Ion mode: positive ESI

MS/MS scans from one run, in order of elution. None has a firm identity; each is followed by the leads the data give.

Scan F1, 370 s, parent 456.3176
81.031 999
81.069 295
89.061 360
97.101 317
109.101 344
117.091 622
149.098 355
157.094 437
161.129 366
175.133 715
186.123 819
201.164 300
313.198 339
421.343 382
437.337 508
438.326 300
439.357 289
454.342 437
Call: Ion formula probably C21H46NO9+. This scan alone may not settle the call. Some main peaks are unassigned, so the spectrum may be mixed.

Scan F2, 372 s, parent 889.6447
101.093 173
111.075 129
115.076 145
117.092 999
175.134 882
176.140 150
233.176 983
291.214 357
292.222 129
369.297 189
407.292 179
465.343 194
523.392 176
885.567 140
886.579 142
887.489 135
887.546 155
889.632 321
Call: Ion formula probably C45H93O16+. Confidence 0.61.
Possible structures for C45H92O16 [M+H]+ (probability): CC(O)COC(C)COC(C)COC(C)COC(C)COC(C)COC(C)COC(C)COC(C)COC(C)COC(C)COC(C)COC(C)COC(C)COC(C)CO 14%; none of these 86%
Peak formulas, by exact mass: 465.343: C24H49O8+; 233.176: C12H25O4+; 175.134: C9H19O3+; 117.092: C6H13O2+; 115.076: C6H11O2+

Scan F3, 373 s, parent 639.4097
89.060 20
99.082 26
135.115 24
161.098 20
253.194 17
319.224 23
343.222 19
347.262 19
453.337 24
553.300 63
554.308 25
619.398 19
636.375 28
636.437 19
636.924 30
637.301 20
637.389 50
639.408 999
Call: Ion formula probably C33H60NaO10+. This scan alone may not settle the call.

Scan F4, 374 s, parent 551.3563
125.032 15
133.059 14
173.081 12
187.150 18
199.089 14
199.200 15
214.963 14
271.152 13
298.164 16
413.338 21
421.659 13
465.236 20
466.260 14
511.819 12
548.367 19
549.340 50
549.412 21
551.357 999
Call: Ion formula probably C29H52NaO8+. Another ion of the same compound would help confirm this.

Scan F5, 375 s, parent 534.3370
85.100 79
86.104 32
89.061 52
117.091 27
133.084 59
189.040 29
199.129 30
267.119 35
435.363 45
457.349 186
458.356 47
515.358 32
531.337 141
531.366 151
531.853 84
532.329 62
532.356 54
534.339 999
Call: Low-mass fragments fit 117.091 C6H13O2+.

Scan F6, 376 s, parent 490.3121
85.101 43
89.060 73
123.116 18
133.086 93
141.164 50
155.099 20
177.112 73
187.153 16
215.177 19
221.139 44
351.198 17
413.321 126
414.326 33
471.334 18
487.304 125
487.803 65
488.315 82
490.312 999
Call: Low-mass fragments fit 141.164 C10H21+, 89.060 C4H9O2+, 85.101 C6H13+. Often a marker: 89.060 (polyethylene glycol unit); isomers are possible.

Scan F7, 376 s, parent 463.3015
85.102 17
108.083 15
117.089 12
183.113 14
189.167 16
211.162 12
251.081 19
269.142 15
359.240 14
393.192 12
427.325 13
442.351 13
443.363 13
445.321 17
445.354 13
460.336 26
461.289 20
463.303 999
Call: Ion formula probably C25H44NaO6+. Another ion of the same compound would help confirm this.

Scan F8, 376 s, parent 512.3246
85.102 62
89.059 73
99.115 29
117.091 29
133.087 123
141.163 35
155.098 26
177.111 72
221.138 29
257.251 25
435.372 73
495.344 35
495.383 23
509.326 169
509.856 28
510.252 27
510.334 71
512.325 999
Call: Low-mass fragments fit 89.059 C4H9O2+. Often a marker: 89.059 (polyethylene glycol unit); isomers are possible.

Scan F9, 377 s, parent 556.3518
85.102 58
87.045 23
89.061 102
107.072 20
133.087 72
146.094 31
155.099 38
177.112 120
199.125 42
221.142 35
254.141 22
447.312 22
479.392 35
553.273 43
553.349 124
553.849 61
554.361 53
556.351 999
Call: Low-mass fragments fit 85.102 C6H13+.

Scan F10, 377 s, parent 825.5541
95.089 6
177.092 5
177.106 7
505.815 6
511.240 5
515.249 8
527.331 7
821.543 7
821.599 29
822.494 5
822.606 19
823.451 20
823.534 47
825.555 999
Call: Ion formula probably C40H82NaO15+. Another ion of the same compound would help confirm this.

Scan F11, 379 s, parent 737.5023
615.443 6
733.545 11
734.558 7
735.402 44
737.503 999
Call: Ion formula C36H74NaO13+; adduct and structure open. Another ion of the same compound would help confirm this.

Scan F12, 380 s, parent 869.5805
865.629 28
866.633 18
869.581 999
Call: Ion formula probably C42H86NaO16+. Another ion of the same compound would help confirm this.

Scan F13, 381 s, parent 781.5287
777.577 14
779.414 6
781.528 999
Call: Ion formula probably C38H78NaO14+. Another ion of the same compound would help confirm this.

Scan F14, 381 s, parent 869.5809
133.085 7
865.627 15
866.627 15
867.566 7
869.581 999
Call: Ion formula probably C42H86NaO16+. Another ion of the same compound would help confirm this.

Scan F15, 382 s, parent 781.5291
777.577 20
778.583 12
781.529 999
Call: Ion formula probably C38H78NaO14+. Another ion of the same compound would help confirm this.

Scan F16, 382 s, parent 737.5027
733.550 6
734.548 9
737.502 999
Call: Ion formula probably C36H74NaO13+. This scan alone may not settle the call.

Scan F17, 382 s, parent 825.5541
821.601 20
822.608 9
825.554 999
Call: Ion formula probably C40H82NaO15+. Another ion of the same compound would help confirm this.

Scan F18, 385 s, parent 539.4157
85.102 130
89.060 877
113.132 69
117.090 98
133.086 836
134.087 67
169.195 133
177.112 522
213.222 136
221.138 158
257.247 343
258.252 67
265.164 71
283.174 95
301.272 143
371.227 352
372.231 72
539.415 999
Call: Tentatively Octaethylene glycol monododecyl ether, CCCCCCCCCCCCOCCOCCOCCOCCOCCOCCOCCOCCO or a related isomer (C28H58O9, [M+H]+). Confidence 0.51.
Possible structures for C28H58O9 [M+H]+ (probability): Octaethylene glycol monododecyl ether, CCCCCCCCCCCCOCCOCCOCCOCCOCCOCCOCCOCCO 51%; none of these 49%
Peak formulas, by exact mass: 539.415: precursor; 371.227: C16H35O9+; 265.164: C12H25O6+; 257.247: C16H33O2+; 221.138: C10H21O5+; 213.222: C14H29O+; 177.112: C8H17O4+; 169.195: C12H25+; 133.086: C6H13O3+; 117.090: C6H13O2+; 113.132: C8H17+; 89.060: C4H9O2+; 85.102: C6H13+

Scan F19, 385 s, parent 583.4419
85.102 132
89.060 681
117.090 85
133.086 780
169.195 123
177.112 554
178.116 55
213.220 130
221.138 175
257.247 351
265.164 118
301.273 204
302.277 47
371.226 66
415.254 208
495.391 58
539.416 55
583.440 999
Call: Tentatively Polidocanol, CCCCCCCCCCCCOCCOCCOCCOCCOCCOCCOCCOCCOCCO or a related isomer (C30H62O10, [M+H]+). Confidence 0.58.
Possible structures for C30H62O10 [M+H]+ (probability): Polidocanol, CCCCCCCCCCCCOCCOCCOCCOCCOCCOCCOCCOCCOCCO 58%; none of these 42%
Peak formulas, by exact mass: 583.440: precursor; 539.416: C28H59O9+ loss of C2H4O; 495.391: C26H55O8+ loss of C4H8O2; 415.254: C18H39O10+; 301.273: C18H37O3+; 265.164: C12H25O6+; 257.247: C16H33O2+; 221.138: C10H21O5+; 177.112: C8H17O4+; 169.195: C12H25+; 133.086: C6H13O3+; 89.060: C4H9O2+; 85.102: C6H13+

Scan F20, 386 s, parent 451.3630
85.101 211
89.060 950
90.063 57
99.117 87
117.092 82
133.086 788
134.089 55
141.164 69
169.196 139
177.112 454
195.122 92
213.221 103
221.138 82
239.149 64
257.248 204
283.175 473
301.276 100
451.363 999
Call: Tentatively Hexaethylene glycol monododecyl ether, CCCCCCCCCCCCOCCOCCOCCOCCOCCOCCO or a related isomer (C24H50O7, [M+H]+). Confidence 0.55.
Possible structures for C24H50O7 [M+H]+ (probability): Hexaethylene glycol monododecyl ether, CCCCCCCCCCCCOCCOCCOCCOCCOCCOCCO 55%; none of these 45%
Peak formulas, by exact mass: 451.363: precursor; 283.175: C12H27O7+; 257.248: C16H33O2+; 239.149: C10H23O6+; 213.221: C14H29O+; 195.122: C8H19O5+; 169.196: C12H25+; 141.164: C10H21+; 117.092: C6H13O2+; 99.117: C7H15+; 85.101: C6H13+

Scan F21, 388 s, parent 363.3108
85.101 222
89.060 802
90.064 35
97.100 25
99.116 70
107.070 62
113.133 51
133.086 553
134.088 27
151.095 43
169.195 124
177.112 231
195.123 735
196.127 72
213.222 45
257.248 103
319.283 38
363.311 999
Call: Tentatively 3,6,9,12-Tetraoxatetracosan-1-ol, CCCCCCCCCCCCOCCOCCOCCOCCO or a related isomer (C20H42O5, [M+H]+). Class: Organooxygen compounds. Confidence 0.58.
Possible structures for C20H42O5 [M+H]+ (probability): 3,6,9,12-Tetraoxatetracosan-1-ol, CCCCCCCCCCCCOCCOCCOCCOCCO 41%; none of these 59%
Peak formulas, by exact mass: 363.311: precursor; 319.283: C18H39O4+ loss of C2H4O; 257.248: C16H33O2+; 213.222: C14H29O+; 195.123: C8H19O5+; 169.195: C12H25+; 113.133: C8H17+; 107.070: C4H11O3+; 85.101: C6H13+

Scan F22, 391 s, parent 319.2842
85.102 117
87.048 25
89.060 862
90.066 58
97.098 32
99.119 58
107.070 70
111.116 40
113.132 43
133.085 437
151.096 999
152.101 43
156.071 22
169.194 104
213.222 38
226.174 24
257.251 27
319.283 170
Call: Tentatively Triethylene Glycol Monododecyl Ether, CCCCCCCCCCCCOCCOCCOCCO or a related isomer (C18H38O4, [M+H]+). Class: Organooxygen compounds. Confidence 0.70.
Possible structures for C18H38O4 [M+H]+ (probability): Triethylene Glycol Monododecyl Ether, CCCCCCCCCCCCOCCOCCOCCO 70%; none of these 30%
Peak formulas, by exact mass: 319.283: precursor; 169.194: C12H25+; 151.096: C6H15O4+; 113.132: C8H17+; 107.070: C4H11O3+

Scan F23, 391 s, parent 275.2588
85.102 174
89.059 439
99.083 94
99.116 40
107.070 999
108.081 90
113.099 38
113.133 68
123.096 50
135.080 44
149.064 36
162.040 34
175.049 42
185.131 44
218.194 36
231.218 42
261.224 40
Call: Ion formula probably C16H35O3+. This scan alone may not settle the call. Confidence 0.68.
Possible structures for C16H34O3 [M+H]+ (probability): 2-(2-dodecoxyethoxy)ethanol, CCCCCCCCCCCCOCCOCCO 21%; none of these 79%
Peak formulas, by exact mass: 113.133: C8H17+; 107.070: C4H11O3+; 85.102: C6H13+

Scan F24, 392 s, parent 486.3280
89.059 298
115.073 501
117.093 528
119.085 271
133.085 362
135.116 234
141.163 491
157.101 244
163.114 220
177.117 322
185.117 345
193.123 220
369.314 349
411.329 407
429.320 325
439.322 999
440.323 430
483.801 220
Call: Ion formula probably C30H45O5+. What was isolated is the M+1 isotope of that ion.

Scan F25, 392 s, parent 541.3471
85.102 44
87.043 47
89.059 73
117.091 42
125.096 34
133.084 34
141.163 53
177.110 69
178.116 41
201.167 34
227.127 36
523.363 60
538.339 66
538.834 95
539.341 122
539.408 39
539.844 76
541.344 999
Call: Low-mass fragments fit 85.102 C6H13+.
